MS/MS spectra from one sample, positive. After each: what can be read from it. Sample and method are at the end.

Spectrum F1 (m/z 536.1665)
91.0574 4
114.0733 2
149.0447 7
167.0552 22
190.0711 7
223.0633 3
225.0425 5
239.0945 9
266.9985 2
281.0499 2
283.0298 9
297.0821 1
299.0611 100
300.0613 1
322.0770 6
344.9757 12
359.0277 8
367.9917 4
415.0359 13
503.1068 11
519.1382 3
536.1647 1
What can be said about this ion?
Likely siloxane background ion. (p = 0.95). Retention time: 0.5 min.

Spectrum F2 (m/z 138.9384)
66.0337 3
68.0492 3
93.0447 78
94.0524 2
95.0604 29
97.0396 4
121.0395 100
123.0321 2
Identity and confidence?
No annotation. Retention time: 1.8 min.

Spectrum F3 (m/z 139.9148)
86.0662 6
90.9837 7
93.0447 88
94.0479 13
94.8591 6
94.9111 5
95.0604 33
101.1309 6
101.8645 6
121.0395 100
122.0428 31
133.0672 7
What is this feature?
No confident match or formula. Retention time: 1.8 min.

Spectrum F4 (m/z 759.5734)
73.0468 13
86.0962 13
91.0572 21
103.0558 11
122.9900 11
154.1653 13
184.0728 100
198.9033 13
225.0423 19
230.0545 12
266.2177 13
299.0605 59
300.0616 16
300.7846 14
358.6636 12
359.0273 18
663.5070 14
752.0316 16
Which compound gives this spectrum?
Best ion formula, uncertain: C42H81NO8P+. The selected precursor is its M+1 isotope peak. Retention time: 0.7 min.

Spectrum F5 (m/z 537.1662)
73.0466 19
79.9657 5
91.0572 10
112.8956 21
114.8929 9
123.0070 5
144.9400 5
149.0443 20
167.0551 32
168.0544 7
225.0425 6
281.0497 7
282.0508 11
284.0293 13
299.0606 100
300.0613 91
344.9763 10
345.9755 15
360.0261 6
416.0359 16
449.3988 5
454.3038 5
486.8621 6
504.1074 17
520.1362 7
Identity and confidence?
Likely siloxane background ion. (p = 0.95). Retention time: 0.7 min.

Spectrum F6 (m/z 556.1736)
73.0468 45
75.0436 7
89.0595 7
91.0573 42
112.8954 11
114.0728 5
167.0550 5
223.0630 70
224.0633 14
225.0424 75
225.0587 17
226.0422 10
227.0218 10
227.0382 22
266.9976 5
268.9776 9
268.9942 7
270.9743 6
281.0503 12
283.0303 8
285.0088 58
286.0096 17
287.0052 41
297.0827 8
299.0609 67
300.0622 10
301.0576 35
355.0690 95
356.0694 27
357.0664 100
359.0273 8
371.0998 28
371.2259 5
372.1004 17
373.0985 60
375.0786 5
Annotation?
By mass alone: 89.0595 C4H9O2+, 75.0436 C3H7O2+. Retention time: 0.5 min.

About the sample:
Mass spectrometer: Thermo Fusion
Run type: blank
Data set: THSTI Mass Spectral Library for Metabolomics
